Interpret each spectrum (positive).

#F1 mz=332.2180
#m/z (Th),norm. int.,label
51.078,5,
72.081,19,C4H10N+
86.097,15,C5H12N+
101.071,15,C4H9N2O+
128.107,8,C7H14NO+
173.129,100,C8H17N2O2+
187.144,8,C9H19N2O2+
201.124,12,C9H17N2O3+
Interpretation: Ion C15H30N3O5+, likely [M+H]+ of C15H29N3O5; structure open. Confidence 0.99. tR 2.0 min.
Candidates for C15H29N3O5 [M+H]+, with the chance of each: Thr-Val-Leu, CC(C)CC(NC(=O)C(NC(=O)C(N)C(C)O)C(C)C)C(=O)O 0.21; Thr-Val-Ile, CCC(C)C(NC(=O)C(NC(=O)C(N)C(C)O)C(C)C)C(=O)O 0.09; none of these 0.70

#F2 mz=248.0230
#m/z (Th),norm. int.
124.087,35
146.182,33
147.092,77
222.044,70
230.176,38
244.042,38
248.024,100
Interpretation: Likely calcium adduct ion: CaC10H10NO4+. This scan alone may not settle the call. Confidence 0.80. tR 2.4 min.

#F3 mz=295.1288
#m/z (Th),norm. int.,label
55.055,5,C4H7+
61.989,3,
72.082,3,C4H10N+
82.066,8,C5H8N+
83.050,3,C5H7O+
86.097,5,C5H12N+
95.086,3,C7H11+
100.076,20,C5H10NO+
101.060,29,C5H9O2+
107.049,16,C7H7O+
123.092,4,C7H11N2+
136.076,4,C8H10NO+
139.050,4,C6H7N2O2+
153.054,3,C8H9O3+
195.076,14,C9H11N2O3+
217.747,3,
237.114,3,
277.197,4,
295.129,100,C14H19N2O5+ precursor
Interpretation: Best ion formula, uncertain: C14H19N2O5+. Confidence 0.69. tR 2.3 min.

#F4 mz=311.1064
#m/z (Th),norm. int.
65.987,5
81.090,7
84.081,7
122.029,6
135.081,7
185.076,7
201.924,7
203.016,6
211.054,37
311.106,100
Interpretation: Low-mass fragments fit 135.081 C9H11O+, 84.081 C5H10N+. Possible markers: 84.081 (lysine or pipecolate immonium). tR 2.1 min.

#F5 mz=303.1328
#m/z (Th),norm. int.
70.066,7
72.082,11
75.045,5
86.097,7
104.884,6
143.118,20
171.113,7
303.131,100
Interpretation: Low-mass fragments fit 171.113 C8H15N2O2+, 143.118 C7H15N2O+, 86.097 C5H12N+. Possible markers: 86.097 (leucine or isoleucine immonium). tR 2.1 min.

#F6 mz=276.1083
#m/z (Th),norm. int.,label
70.066,12,C4H8N+
84.081,7,C5H10N+
103.044,5,
104.058,5,
126.055,9,C6H8NO2+
128.006,6,
131.921,6,
138.055,100,C7H8NO2+
161.062,6,
168.066,14,C8H10NO3+
176.071,15,C10H10NO2+
248.037,6,
Interpretation: Best ion formula, uncertain: C11H18NO7+. Confidence 0.72. tR 2.3 min.
Candidates, with the chance of each: CC(O)=NC1C2OCC(O2)C(O)C1OC(C)C(=O)O as [M+H]+ 0.17; N-Acetylmuramic Acid, CC(=O)NC1C(O)OC(CO)C(O)C1OC(C)C(=O)O as [M+H-H2O]+ 0.17; C=CC(=O)N(C(C)=O)C1C(O)OC(CO)C(O)C1O as [M+H]+ 0.16; none of these 0.50

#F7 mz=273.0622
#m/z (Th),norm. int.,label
59.993,4,
61.968,4,
63.920,4,
202.061,18,C10H8N3O2+
246.051,29,C11H8N3O4+
259.967,5,
273.062,100,C12H9N4O4+ precursor
Interpretation: Best ion formula, uncertain: C12H9N4O4+. This scan alone may not settle the call. Confidence 0.76. tR 2.2 min.
Candidates for C12H8N4O4 [M+H]+, with the chance of each: 10-methyl-2,4-dioxobenzo[g]pteridine-7-carboxylic acid, Cn1c2nc(=O)[nH]c(=O)c-2nc2cc(C(=O)O)ccc21 0.07; 8-methyl-2,4-dioxo-1H-benzo[g]pteridine-7-carboxylic acid, Cc1cc2nc3[nH]c(=O)[nH]c(=O)c3nc2cc1C(=O)O 0.04; 7-methyl-2,4-dioxo-1H-benzo[g]pteridine-8-carboxylic acid, Cc1cc2nc3c(=O)[nH]c(=O)[nH]c3nc2cc1C(=O)O 0.03; none of these 0.86

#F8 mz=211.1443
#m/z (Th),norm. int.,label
51.966,4,
56.966,5,
69.071,8,C5H9+
70.920,4,
71.050,6,C4H7O+
95.050,6,C6H7O+
97.065,5,C6H9O+
113.060,6,C6H9O2+
119.041,3,
133.101,7,C10H13+
147.116,4,
151.123,23,C9H15N2+
185.048,6,
193.134,37,C11H17N2O+
203.059,8,
211.145,100,C11H19N2O2+ precursor
Interpretation: Best ion formula, uncertain: C11H19N2O2+. Confidence 0.71. tR 2.3 min.

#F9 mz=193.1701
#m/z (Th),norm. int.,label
58.066,4,C3H8N+
71.086,16,C5H11+
91.055,2,
105.070,2,
119.086,1,
123.092,100,C7H11N2+
124.096,3,
131.085,1,
133.101,21,C10H13+
134.105,1,
135.044,10,
147.117,2,
175.112,3,
193.170,89,C12H21N2+ precursor
Interpretation: Best ion formula, uncertain: C12H21N2+. Confidence 0.88. tR 2.3 min.

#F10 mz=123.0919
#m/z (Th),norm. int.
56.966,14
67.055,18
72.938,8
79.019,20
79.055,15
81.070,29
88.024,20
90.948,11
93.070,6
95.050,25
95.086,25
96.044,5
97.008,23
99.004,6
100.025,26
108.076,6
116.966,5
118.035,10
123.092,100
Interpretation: Best ion formula, uncertain: C7H11N2+. This spectrum alone may not be enough to confirm it. tR 2.3 min.

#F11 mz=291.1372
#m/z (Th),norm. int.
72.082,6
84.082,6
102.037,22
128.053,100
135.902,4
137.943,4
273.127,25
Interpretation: Losses from the precursor: H2O to 273.127. Candidate ion formulas, none certain: C12H23N2O4S+, score 0.87. Top candidate: [M+H]+ of C12H22N2O4S. Assuming C12H23N2O4S+: peaks explained: 273.127 C12H21N2O3S+, 128.053 C6H10NS+, 102.037 C4H8NS+, 84.082 C5H10N+, 72.082 C4H10N+. tR 2.4 min.

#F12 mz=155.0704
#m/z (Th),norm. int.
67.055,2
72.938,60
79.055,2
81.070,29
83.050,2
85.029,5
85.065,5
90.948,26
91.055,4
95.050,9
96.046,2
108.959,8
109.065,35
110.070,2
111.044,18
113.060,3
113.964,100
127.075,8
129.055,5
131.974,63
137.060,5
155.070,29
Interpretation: Ion formula C8H11O3+; adduct and structure open. Much of the strong signal is not assigned to this ion. tR 2.1 min.

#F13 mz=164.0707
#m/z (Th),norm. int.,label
79.063,3,
85.029,3,
91.055,6,C7H7+
107.049,6,C7H7O+
123.927,3,
136.076,100,C8H10NO+
137.080,6,
137.136,3,
140.982,4,
141.978,12,
164.070,24,C9H10NO2+ precursor
Interpretation: Ion C9H10NO2+, likely [M+H]+ of C9H9NO2; structure open. This scan alone may not settle the call. Confidence 0.85. tR 2.0 min.
Candidates for C9H9NO2 [M+H]+, with the chance of each: 6-methyl-4H-1,2-benzoxazin-3-one, Cc1ccc2c(c1)CC(=O)NO2 0.10; 5-methyl-4H-1,2-benzoxazin-3-one, Cc1cccc2c1CC(=O)NO2 0.07; 3,4-dihydro-2H-pyrano[3,2-c]pyridine-8-carbaldehyde, O=Cc1cncc2c1OCCC2 0.06; none of these 0.77

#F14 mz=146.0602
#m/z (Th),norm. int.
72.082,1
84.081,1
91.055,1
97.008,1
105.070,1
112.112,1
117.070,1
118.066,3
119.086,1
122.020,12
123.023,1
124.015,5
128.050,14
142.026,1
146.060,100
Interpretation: Ion formula C9H8NO+; adduct and structure open. tR 2.3 min.

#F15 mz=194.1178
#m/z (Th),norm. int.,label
58.066,16,C3H8N+
65.021,2,
107.049,4,C7H7O+
116.968,2,
123.092,3,
135.044,59,C8H7O2+
136.047,3,
138.066,2,
194.118,100,C11H16NO2+ precursor
Interpretation: [M]+ of C11H16NO2; best candidate, uncertain: (4-carboxyphenyl)methyl-trimethylazanium, C[N+](C)(C)Cc1ccc(C(=O)O)cc1. Confidence 0.57. tR 2.2 min.
Candidates for C11H16NO2 [M]+, with the chance of each: (4-carboxyphenyl)methyl-trimethylazanium, C[N+](C)(C)Cc1ccc(C(=O)O)cc1 0.57; (3-carboxyphenyl)methyl-trimethylazanium, C[N+](C)(C)Cc1cccc(C(=O)O)c1 0.06; none of these 0.37

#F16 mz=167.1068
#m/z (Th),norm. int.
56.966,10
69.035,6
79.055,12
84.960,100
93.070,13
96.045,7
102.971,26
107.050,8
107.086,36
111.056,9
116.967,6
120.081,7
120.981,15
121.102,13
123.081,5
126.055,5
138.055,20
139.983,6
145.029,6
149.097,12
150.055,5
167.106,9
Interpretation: Ion formula C10H15O2+; adduct and structure open. Much of the strong signal is not assigned to this ion. tR 2.3 min.

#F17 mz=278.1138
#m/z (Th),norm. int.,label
70.066,3,
84.081,2,
124.077,2,
139.057,2,
171.093,2,
198.102,5,C12H12N3+
216.113,100,C12H14N3O+
217.116,5,
242.093,22,C13H12N3O2+
260.103,20,C13H14N3O3+
269.172,2,
278.115,11,C13H16N3O4+ precursor
Interpretation: Ion C13H16N3O4+, likely [M+H]+ of C13H15N3O4; structure open. Confidence 0.72. tR 2.2 min.

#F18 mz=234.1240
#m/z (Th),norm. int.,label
142.884,5,
151.078,4,
169.053,7,
171.091,5,
174.037,7,
198.102,13,C12H12N3+
216.048,11,
216.113,87,C12H14N3O+
217.117,7,
219.035,5,
234.124,100,C12H16N3O2+ precursor
Interpretation: Best ion formula, uncertain: C12H16N3O2+. Confidence 0.62. tR 2.2 min.

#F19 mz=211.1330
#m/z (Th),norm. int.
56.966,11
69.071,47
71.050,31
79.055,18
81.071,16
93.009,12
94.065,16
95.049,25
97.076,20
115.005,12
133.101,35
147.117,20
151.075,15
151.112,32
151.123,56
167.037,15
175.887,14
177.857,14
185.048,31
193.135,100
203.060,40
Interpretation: Ion C12H19O3+, likely [M+H]+ of C12H18O3; structure open. tR 2.3 min.

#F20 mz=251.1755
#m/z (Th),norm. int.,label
69.074,5,
71.086,6,C5H11+
135.092,21,C8H11N2+
152.966,6,
163.087,19,C9H11N2O+
181.097,18,C9H13N2O2+
185.050,7,
211.106,6,
231.806,6,
251.175,100,C14H23N2O2+ precursor
Interpretation: Ion C14H23N2O2+, likely [M+H]+ of C14H22N2O2; structure open. Confidence 0.75. tR 2.1 min.

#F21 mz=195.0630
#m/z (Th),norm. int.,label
54.996,4,
55.029,4,
58.066,37,
68.996,4,
75.947,4,
107.050,11,C7H7O+
135.044,100,C8H7O2+
136.048,16,
138.066,11,
168.957,5,
195.063,17,C8H12NaO4+ precursor
Interpretation: Best ion formula, uncertain: C8H12NaO4+. Another ion of the same compound would help confirm this. Confidence 0.67. tR 2.1 min.

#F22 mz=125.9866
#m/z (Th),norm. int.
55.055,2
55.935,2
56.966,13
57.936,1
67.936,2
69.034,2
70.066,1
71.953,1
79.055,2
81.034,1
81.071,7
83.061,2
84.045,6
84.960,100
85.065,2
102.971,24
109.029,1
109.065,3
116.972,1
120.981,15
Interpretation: Likely calcium adduct ion: CaC3H4NO2+. Confidence 0.65. tR 2.1 min.

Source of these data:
Source: Rattus norvegicus
Acquired on: Q Exactive
Strain: Sprague Dawley
Latitude and longitude as deposited: 42.06 N, 87.67 W
Treatment: prebiotic diet (GOS and polydextrose)
Method: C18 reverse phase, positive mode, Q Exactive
Time: time point 3
Material: feces
Sleep: ad libitum
Extract: methanol-water methanol-water (1:1)
Study: ONR Primary - Stool and Plasma
